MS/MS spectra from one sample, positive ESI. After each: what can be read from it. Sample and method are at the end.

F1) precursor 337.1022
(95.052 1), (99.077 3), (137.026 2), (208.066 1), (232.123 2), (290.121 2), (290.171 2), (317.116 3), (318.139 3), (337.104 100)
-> Composition C18H18NaO5+; not identified further. Another ion of the same compound would help confirm this. Retention 172 s.

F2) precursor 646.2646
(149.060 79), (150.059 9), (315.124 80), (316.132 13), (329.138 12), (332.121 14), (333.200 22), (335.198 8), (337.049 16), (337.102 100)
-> [2M+NH4]+ of C18H18O5; best candidate, uncertain: Diethylene glycol dibenzoate, O=C(OCCOCCOC(=O)c1ccccc1)c1ccccc1. Another ion of the same compound would help confirm this. Estimated probability 0.51. Retention 333 s.
Peak assignments: 149.060 C9H9O2+; 315.124 C18H19O5+; 316.132 C21H18NO2+; 329.138 C19H21O5+; 335.198 C23H27O2+

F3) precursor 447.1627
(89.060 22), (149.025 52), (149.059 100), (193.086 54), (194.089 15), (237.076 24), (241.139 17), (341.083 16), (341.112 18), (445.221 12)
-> Ion formula probably C23H27O9+. Another ion of the same compound would help confirm this. Estimated probability 0.65. Retention 276 s.
Peak assignments: 89.060 C4H9O2+; 149.025 C8H5O3+; 149.059 C9H9O2+; 193.086 C11H13O3+; 237.076 C12H13O5+

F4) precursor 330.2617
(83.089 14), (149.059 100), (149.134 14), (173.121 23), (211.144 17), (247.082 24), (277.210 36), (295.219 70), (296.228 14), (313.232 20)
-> Composition C18H36NO4+; not identified further. This scan alone may not settle the call. Much of the strong signal is not assigned to this ion. Retention 316 s.

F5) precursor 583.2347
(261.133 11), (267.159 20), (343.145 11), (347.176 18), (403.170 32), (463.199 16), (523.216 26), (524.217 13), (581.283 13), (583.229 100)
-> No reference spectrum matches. No confident formula. Precursor loses C2H4O2 to 523.216, C6H12O6 to 403.170. Retention 273 s.

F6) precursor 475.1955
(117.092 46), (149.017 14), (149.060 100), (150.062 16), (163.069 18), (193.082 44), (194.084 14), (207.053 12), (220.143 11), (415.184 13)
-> Ion formula probably C25H31O9+. Another ion of the same compound would help confirm this. Retention 307 s.

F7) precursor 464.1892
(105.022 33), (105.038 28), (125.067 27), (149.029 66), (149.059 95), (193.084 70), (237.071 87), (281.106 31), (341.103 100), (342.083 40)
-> Ion formula probably C23H30NO9+. This scan alone may not settle the call. Estimated probability 0.77. Retention 276 s.
Peak assignments: 149.059 C9H9O2+; 193.084 C11H13O3+; 342.083 C14H16NO9+

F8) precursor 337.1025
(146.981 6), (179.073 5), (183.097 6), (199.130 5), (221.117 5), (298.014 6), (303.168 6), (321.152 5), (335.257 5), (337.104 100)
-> Composition C18H18NaO5+; not identified further. Another ion of the same compound would help confirm this. Retention 243 s.

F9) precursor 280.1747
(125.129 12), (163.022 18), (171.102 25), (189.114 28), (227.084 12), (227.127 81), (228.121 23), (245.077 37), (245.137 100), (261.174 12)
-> Ion formula probably C12H26NO6+. Estimated probability 0.74. Retention 180 s.
Peak assignments: 171.102 C9H15O3+; 189.114 C9H17O4+; 227.127 C12H19O4+; 228.121 C11H18NO4+; 245.137 C12H21O5+

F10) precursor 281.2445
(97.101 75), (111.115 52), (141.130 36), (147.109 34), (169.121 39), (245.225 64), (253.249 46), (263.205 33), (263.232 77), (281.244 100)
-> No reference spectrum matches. No confident formula. Precursor loses CO to 253.249, 2 H2O to 245.225. Low-mass fragments fit 97.101 C7H13+. Retention 336 s.

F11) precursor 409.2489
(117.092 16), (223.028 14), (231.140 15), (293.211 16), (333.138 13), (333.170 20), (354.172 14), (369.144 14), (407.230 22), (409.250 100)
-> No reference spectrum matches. Candidate ion formulas, none certain: C25H33N2O3+ (score 0.11, explains 66%). Retention 289 s.

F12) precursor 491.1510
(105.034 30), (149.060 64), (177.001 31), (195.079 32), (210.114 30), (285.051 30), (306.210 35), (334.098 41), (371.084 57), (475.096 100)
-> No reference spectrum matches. No confident formula. Retention 331 s.

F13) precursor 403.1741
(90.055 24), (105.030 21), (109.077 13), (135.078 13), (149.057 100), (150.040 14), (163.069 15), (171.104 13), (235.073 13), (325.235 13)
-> Ion formula probably C22H27O7+. This scan alone may not settle the call. Much of the strong signal is not assigned to this ion. Retention 327 s.

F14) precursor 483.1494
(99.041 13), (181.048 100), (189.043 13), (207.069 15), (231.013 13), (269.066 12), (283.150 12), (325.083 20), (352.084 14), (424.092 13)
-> [M+H]+ of C22H26O12; a weak lead is 4-Hydroxy-2-methoxyphenol 1-O-(6-O-syringoyl)glucoside, COc1cc(O)ccc1OC1OC(COC(=O)c2cc(OC)c(O)c(OC)c2)C(O)C(O)C1O or something close to it. Class: Tannins. This scan alone may not settle the call. Estimated probability 0.51. Retention 173 s.
Peak assignments: 181.048 C9H9O4+; 231.013 C8H7O8+; 269.066 C12H13O7+
Ranked candidates for C22H26O12 [M+H]+: 19% 4-Hydroxy-2-methoxyphenol 1-O-(6-O-syringoyl)glucoside, COc1cc(O)ccc1OC1OC(COC(=O)c2cc(OC)c(O)c(OC)c2)C(O)C(O)C1O; 16% COc1cc(OC2OC(COC(=O)c3cc(OC)c(O)c(OC)c3)C(O)C(O)C2O)ccc1O; 65% not listed

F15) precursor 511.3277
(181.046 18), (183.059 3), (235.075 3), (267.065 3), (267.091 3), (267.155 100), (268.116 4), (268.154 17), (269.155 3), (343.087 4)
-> Ion formula probably C26H48NaO8+. This scan alone may not settle the call. Estimated probability 0.85. Retention 178 s.
Peak assignments: 181.046 C7H10NaO4+; 267.155 C13H24NaO4+

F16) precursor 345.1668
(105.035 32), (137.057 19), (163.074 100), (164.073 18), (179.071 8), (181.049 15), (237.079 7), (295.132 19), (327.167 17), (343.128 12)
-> Composition C20H25O5+; not identified further. This scan alone may not settle the call. Much of the strong signal is not assigned to this ion. Retention 178 s.

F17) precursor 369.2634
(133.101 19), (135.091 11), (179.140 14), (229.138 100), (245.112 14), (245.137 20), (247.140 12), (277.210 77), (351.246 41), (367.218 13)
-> Ion formula probably C21H37O5+. This scan alone may not settle the call. Much of the strong signal is not assigned to this ion. Retention 296 s.

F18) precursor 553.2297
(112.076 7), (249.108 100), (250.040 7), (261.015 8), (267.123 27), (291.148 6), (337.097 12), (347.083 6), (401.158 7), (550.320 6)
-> Ion formula probably C27H37O12+. Another ion of the same compound would help confirm this. Much of the strong signal is not assigned to this ion. Retention 170 s.

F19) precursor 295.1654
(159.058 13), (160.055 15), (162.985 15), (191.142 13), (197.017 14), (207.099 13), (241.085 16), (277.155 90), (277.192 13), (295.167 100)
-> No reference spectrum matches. Candidate ion formulas, none certain: C15H23N2O4+ (score 0.64, explains 43%); C13H28O5P+ (score 0.14, explains 35%). If right, neutral C15H22N2O4, [M+H]+. Under C15H23N2O4+: fragments: 277.155 C15H21N2O3+, 191.142 C13H19O+. Precursor loses H2O to 277.155. Retention 203 s.

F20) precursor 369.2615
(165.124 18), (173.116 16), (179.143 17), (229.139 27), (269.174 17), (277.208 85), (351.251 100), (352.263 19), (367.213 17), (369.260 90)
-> Ion formula probably C21H37O5+. This scan alone may not settle the call. Retention 239 s.

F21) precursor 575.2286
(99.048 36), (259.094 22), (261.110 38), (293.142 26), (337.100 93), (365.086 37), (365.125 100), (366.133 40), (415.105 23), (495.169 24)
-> Ion formula probably C31H36NaO9+. This scan alone may not settle the call. Estimated probability 0.73. Retention 169 s.
Peak assignments: 259.094 C13H16NaO4+; 293.142 C16H21O5+; 415.105 C21H19O9+; 495.169 C27H27O9+

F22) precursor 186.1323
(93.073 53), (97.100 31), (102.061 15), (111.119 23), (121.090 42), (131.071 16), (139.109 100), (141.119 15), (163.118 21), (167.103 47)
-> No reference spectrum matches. No confident formula. Retention 211 s.

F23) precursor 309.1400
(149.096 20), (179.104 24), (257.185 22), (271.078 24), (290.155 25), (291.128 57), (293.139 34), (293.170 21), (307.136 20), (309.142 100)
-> Ion formula probably C15H21N2O5+. This scan alone may not settle the call. Much of the strong signal is not assigned to this ion. Retention 192 s.

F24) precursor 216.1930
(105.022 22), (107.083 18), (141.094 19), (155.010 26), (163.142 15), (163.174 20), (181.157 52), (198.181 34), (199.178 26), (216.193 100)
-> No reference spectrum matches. No confident formula. Precursor loses H2O + NH3 to 181.157. Retention 230 s.

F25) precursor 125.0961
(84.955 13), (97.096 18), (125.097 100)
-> Composition C8H13O+; not identified further. This scan alone may not settle the call. Retention 187 s.

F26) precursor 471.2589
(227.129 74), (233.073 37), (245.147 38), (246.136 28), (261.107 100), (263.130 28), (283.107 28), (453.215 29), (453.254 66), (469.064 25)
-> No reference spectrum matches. No confident formula. Retention 286 s.

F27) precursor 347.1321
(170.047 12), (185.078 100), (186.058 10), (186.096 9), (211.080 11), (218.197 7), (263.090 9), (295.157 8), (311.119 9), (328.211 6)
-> Ion formula probably C15H23O9+. This scan alone may not settle the call. Much of the strong signal is not assigned to this ion. Retention 136 s.

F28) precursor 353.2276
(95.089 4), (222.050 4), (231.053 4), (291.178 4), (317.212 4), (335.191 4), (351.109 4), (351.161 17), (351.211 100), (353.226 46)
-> Ion formula probably C20H33O5+. This scan alone may not settle the call. Much of the strong signal is not assigned to this ion. Retention 267 s.

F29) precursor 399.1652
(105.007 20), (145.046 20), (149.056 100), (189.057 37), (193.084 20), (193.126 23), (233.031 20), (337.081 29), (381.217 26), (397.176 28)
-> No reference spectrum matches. No confident formula. Retention 240 s.

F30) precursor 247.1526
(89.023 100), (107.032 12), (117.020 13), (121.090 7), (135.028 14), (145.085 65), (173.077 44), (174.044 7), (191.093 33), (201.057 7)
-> Ion C12H23O5+, likely [M+H]+ of C12H22O5; structure open. This scan alone may not settle the call. Estimated probability 0.93. Retention 291 s.
Peak assignments: 89.023 C3H5O3+; 117.020 C4H5O4+; 135.028 C4H7O5+; 145.085 C7H13O3+; 191.093 C8H15O5+
Ranked candidates for C12H22O5 [M+H]+: 17% dibutyl (s)-malate, CCCCOC(=O)CC(O)C(=O)OCCCC; 5% butyl 2-(2-butoxy-2-oxoethoxy)acetate, CCCCOC(=O)COCC(=O)OCCCC; 78% not listed

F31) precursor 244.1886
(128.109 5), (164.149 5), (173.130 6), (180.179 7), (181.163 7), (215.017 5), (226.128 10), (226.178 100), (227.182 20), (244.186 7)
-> Composition C13H26NO3+; not identified further. This scan alone may not settle the call. Estimated probability 0.93. Retention 245 s.
Peak assignments: 226.178 C13H24NO2+

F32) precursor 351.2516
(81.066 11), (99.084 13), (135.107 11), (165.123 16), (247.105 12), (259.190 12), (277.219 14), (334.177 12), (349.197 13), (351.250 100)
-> Ion formula probably C21H35O4+. This scan alone may not settle the call. Retention 296 s.

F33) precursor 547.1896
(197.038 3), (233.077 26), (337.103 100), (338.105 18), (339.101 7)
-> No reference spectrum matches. Candidate ion formulas, none certain: C26H31N2O11+ (score 0.10, explains 84%). Retention 203 s.

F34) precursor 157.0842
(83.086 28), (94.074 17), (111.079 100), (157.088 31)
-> Composition C8H13O3+; not identified further. This scan alone may not settle the call. Retention 158 s.

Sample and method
Species: Homo sapiens
Acquired on: maXis
Preparation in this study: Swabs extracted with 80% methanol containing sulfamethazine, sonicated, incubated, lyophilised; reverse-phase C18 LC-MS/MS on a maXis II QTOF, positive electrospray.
Clinical group: deceased
Extract: 80% methanol
Method: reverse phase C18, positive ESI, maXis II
Treatment: decomposition of donor body outdoors
Material: skin swab
Dataset: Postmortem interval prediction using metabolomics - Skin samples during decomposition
